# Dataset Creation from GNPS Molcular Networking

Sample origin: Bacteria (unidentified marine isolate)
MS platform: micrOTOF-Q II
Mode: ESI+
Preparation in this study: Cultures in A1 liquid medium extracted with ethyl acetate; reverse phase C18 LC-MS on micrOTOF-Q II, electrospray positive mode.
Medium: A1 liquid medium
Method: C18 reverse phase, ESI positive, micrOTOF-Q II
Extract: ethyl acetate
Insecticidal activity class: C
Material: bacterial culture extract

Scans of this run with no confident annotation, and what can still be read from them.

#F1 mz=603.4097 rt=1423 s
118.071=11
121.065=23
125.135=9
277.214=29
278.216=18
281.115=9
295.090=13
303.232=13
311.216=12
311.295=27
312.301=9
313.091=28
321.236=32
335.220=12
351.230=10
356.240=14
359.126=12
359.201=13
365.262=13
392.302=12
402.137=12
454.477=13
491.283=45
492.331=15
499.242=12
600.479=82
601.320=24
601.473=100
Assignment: Tentative composition C32H59O10+. Another ion of the same compound would help confirm this. Some main peaks are unassigned, so the spectrum may be mixed.

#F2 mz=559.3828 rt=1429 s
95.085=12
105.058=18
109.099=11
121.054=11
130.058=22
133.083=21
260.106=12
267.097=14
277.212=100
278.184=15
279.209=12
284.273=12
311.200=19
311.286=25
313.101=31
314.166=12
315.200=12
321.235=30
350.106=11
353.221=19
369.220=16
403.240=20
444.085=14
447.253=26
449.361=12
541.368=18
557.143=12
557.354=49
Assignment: Tentative composition C30H55O9+. Another ion of the same compound would help confirm this. Some main peaks are unassigned, so the spectrum may be mixed.

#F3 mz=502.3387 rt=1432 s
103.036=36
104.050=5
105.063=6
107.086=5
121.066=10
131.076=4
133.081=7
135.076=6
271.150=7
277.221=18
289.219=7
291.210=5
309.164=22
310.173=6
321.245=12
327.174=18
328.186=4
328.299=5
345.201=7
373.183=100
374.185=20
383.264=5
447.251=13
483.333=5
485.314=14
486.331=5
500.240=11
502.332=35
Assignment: Precursor loses NH3 to 485.314. No formula scored well. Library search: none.

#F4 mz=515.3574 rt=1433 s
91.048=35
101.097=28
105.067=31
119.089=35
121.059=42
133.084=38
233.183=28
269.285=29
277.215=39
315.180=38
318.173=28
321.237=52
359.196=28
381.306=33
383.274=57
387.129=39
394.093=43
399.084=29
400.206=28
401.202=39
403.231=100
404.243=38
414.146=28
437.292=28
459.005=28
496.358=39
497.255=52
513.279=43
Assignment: Tentative composition C28H51O8+. Another ion of the same compound would help confirm this. Some main peaks are unassigned, so the spectrum may be mixed.

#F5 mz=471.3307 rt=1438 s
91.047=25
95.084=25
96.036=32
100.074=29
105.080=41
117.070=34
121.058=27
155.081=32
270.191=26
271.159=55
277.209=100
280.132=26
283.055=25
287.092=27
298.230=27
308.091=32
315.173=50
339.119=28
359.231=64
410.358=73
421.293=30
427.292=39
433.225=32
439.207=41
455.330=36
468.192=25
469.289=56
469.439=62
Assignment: Composition C26H47O7+; not identified further. Another ion of the same compound would help confirm this. Some main peaks are unassigned, so the spectrum may be mixed.

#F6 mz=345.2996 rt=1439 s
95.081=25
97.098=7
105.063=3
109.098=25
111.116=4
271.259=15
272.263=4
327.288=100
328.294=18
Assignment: Probably MG 17:0, C20H40O4, as [M+H]+.
Peaks:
- 111.116 = C8H15+
- 271.259 = C17H35O2+ loss of C3H6O2
- 327.288 = C20H39O3+ loss of H2O

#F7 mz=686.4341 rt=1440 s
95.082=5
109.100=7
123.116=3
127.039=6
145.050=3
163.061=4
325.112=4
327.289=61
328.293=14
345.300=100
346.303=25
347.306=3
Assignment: Tentative composition C32H64NO14+.
Peaks:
- 109.100 = C8H13+
- 127.039 = C6H7O3+
- 327.289 = C20H39O3+
- 345.300 = C20H41O4+

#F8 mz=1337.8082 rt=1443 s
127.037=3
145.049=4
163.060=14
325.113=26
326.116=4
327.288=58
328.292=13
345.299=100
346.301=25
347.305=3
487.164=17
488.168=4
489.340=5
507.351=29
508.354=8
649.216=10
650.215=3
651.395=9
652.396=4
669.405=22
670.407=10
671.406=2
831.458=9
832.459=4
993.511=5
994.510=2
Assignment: Tentative composition C64H121O28+.
Peaks:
- 145.049 = C6H9O4+
- 163.060 = C6H11O5+
- 325.113 = C12H21O10+
- 327.288 = C20H39O3+
- 345.299 = C20H41O4+
- 489.340 = C26H49O8+
- 507.351 = C26H51O9+
- 831.458 = C38H71O19+
- 993.511 = C44H81O24+

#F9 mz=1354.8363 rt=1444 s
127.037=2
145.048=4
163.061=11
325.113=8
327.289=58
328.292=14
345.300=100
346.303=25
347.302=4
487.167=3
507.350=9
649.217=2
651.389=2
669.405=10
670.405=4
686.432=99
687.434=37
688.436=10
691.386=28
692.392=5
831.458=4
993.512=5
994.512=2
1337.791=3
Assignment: Composition C64H124NO28+; not identified further. Another ion of the same compound would help confirm this. Some main peaks are unassigned, so the spectrum may be mixed.

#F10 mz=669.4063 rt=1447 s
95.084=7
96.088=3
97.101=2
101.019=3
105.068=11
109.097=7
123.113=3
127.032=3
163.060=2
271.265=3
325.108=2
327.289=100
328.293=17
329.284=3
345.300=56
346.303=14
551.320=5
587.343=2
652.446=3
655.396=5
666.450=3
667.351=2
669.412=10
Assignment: C32H61O14+; most likely C32H60O14 as [M+H]+. No structure assigned.
Peaks:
- 95.084 = C7H11+
- 105.068 = C8H9+
- 327.289 = C20H39O3+
- 345.300 = C20H41O4+
- 551.320 = C30H47O9+

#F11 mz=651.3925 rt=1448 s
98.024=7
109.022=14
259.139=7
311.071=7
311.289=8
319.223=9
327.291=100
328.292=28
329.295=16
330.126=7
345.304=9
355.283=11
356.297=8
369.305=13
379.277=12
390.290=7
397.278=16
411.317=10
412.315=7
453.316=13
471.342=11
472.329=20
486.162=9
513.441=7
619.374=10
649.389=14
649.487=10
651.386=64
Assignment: Tentative composition C32H59O13+. Another ion of the same compound would help confirm this.
Peaks:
- 319.223 = C20H31O3+
- 327.291 = C20H39O3+
- 355.283 = C21H39O4+
- 397.278 = C19H41O8+
- 453.316 = C26H45O6+
- 471.342 = C30H47O4+
- 651.386 = precursor

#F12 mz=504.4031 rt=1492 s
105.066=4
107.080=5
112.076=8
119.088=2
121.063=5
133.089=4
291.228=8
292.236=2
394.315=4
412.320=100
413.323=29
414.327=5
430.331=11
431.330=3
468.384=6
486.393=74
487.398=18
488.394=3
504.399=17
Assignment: Precursor loses H2O to 486.393. Ranked ion formulas (unconfirmed): C26H54N3O6+, score 0.19. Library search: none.

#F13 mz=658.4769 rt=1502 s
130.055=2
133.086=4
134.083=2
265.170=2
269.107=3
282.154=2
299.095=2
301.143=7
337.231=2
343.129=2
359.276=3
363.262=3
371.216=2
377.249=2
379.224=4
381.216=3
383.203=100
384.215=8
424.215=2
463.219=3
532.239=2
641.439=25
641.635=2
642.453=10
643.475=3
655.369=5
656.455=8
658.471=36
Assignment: Ranked ion formulas (unconfirmed): C36H69NO7P+, score 0.14. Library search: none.

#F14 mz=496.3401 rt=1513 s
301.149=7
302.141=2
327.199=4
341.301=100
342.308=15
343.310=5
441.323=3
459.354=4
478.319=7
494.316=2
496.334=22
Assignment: Tentative composition C24H51NO7P+. Class: Glycerophospholipids.
Peaks:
- 341.301 = C21H41O3+
- 496.334 = precursor

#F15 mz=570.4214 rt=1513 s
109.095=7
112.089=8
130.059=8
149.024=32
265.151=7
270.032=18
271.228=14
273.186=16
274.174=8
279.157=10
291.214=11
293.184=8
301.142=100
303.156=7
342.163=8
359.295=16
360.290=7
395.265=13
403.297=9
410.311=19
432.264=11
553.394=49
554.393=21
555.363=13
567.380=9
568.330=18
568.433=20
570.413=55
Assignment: Precursor loses NH3 to 553.394. Ranked ion formulas (unconfirmed): C34H56N3O4+, score 0.15. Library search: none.

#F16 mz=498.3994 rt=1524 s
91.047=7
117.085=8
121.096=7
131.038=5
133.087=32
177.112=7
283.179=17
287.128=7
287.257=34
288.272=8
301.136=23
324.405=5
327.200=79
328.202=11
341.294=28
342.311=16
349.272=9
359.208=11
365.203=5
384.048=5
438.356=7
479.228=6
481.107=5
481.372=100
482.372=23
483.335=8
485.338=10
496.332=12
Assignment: Tentative composition C25H56NO8+. A better scan would help confirm this.
Peaks:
- 177.112 = C8H17O4+
- 327.200 = C14H31O8+
- 481.372 = C25H53O8+ loss of NH3
- 482.372 = C24H52NO8+ loss of CH4

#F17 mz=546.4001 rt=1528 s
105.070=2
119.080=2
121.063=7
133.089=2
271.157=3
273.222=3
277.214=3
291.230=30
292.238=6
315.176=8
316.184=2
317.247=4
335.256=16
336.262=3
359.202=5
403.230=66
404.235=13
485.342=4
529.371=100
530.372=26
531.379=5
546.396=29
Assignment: C29H56NO8+; most likely C29H52O8 as [M+NH4]+. No structure assigned.
Peaks:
- 121.063 = C8H9O+
- 291.230 = C19H31O2+
- 315.176 = C16H27O6+
- 359.202 = C18H31O7+
- 403.230 = C20H35O8+
- 529.371 = C29H53O8+ loss of NH3
- 546.396 = precursor
Ranked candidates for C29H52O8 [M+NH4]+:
- CCCCCCC(C)(C)c1ccc(OCCOCCOCCOCCOCCOCCOCCO)cc1 0.08
- CCCCCCCCCc1ccc(OCCOCCOCCOCCOCCOCCOCCO)cc1 0.05
- none of these 0.87

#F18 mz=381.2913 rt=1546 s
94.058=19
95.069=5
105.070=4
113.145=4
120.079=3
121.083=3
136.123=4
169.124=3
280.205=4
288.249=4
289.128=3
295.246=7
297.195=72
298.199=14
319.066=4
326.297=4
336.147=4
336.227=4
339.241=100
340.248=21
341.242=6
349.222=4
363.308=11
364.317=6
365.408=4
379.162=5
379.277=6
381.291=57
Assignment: Precursor loses C3H6 to 339.241. Ranked ion formulas (unconfirmed): C25H37N2O+, score 0.23. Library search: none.

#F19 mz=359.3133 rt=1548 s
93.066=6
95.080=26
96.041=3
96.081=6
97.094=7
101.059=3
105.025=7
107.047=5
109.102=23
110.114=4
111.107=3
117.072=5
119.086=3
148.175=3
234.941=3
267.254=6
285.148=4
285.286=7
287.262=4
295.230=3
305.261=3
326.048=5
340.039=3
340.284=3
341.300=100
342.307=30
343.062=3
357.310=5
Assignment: Precursor loses H2O to 341.300. Ranked ion formulas (unconfirmed): C21H43O4+, score 0.78. Top candidate: [M+H]+ of C21H42O4. If C21H43O4+: fragment formulas: 341.300 C21H41O3+, 109.102 C8H13+, 107.047 C7H7O+. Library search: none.
